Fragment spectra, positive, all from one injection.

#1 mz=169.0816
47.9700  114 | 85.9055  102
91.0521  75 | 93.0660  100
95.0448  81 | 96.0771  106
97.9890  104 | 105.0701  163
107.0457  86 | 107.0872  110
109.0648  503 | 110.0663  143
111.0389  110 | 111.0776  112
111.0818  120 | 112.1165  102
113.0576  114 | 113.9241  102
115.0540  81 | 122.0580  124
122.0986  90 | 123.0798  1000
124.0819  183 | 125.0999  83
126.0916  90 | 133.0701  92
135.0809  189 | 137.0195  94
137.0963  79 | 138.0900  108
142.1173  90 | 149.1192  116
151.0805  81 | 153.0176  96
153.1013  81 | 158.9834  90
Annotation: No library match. Formula: undetermined. By mass alone: 107.0872 C8H11+. It comes off at 192 s.

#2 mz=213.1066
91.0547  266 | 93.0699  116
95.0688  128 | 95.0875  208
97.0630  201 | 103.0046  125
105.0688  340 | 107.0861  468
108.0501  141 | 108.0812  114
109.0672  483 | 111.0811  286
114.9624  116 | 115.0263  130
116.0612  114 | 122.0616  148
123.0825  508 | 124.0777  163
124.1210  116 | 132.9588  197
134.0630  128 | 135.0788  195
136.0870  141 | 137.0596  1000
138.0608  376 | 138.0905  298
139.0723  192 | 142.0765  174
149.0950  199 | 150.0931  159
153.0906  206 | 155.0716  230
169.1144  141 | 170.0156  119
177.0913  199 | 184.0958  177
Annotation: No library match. Formula: undetermined. By mass alone: 107.0861 C8H11+. It comes off at 197 s.

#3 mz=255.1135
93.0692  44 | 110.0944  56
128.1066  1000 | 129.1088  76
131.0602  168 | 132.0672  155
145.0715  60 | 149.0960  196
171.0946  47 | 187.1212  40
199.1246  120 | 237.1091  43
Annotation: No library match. Candidate ion formulas, none certain: C15H15N2O2+ (72% of fragment height); C12H19N2O2S+ (79% of fragment height). It comes off at 203 s.

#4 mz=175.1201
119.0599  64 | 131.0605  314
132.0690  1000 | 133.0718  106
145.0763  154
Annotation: [M+H]+ of C11H14N2, probably 2-Butyl-1H-benzimidazole, CCCCc1nc2ccccc2[nH]1. Estimated probability 0.81. It comes off at 170 s.
Peak formulas, by exact mass: 145.0763 C9H9N2+ (C2H6 lost); 131.0605 C8H7N2+ (C3H8 lost); 119.0599 C7H7N2+ (C4H8 lost)
Chance of each structure for C11H14N2 [M+H]+: 2-Butyl-1H-benzimidazole, CCCCc1nc2ccccc2[nH]1: 81%; not listed: 19%

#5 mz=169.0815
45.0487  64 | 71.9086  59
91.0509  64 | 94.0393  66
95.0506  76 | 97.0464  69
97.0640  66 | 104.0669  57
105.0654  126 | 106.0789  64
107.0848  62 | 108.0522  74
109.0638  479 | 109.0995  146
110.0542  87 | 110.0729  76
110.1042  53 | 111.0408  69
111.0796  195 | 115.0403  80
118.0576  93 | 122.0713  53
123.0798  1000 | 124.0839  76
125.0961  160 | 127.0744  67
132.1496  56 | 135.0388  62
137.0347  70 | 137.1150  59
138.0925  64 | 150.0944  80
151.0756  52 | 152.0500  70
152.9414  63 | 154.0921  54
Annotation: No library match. Formula: undetermined. Mass differences fit CH2O2 + H2O to 105.0654. It comes off at 185 s.

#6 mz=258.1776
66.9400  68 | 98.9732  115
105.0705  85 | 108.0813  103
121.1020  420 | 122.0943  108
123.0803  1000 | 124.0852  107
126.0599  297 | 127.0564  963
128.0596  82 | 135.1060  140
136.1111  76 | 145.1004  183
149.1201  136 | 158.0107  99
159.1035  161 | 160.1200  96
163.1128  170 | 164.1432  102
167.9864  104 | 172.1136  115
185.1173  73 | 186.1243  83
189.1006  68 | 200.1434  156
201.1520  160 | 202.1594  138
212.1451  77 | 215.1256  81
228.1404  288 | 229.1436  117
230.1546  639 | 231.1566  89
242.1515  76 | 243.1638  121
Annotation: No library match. Formula: undetermined. It comes off at 152 s.

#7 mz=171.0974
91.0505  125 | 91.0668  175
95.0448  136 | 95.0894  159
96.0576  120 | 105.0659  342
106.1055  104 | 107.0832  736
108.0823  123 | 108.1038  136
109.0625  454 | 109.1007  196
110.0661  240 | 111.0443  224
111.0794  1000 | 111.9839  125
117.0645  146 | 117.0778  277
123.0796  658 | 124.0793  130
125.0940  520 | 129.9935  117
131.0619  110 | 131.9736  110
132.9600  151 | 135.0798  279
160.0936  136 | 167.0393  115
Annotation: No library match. Formula: undetermined. Mass differences fit CH2O2 to 125.0940, CH2O2 + H2O to 107.0832. By mass alone: 117.0645 C4H9N2O2+, 108.0823 C7H10N+. It comes off at 182 s.

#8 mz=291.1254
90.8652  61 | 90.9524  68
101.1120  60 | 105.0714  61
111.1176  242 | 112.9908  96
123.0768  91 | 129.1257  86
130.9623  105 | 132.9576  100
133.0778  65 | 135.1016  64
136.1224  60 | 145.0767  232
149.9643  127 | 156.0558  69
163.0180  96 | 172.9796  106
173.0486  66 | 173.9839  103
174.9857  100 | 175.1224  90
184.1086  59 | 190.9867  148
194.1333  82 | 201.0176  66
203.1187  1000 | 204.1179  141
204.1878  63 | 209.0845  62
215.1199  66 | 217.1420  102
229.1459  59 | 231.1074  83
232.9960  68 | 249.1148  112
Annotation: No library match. Formula: undetermined. Mass differences fit C2H2O to 249.1148. By mass alone: 111.1176 C8H15+. It comes off at 171 s.

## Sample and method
Instrument: impact
Method: injection 10 uL
Extract: aerosol headspace collection
Material: sea spray aerosol
Data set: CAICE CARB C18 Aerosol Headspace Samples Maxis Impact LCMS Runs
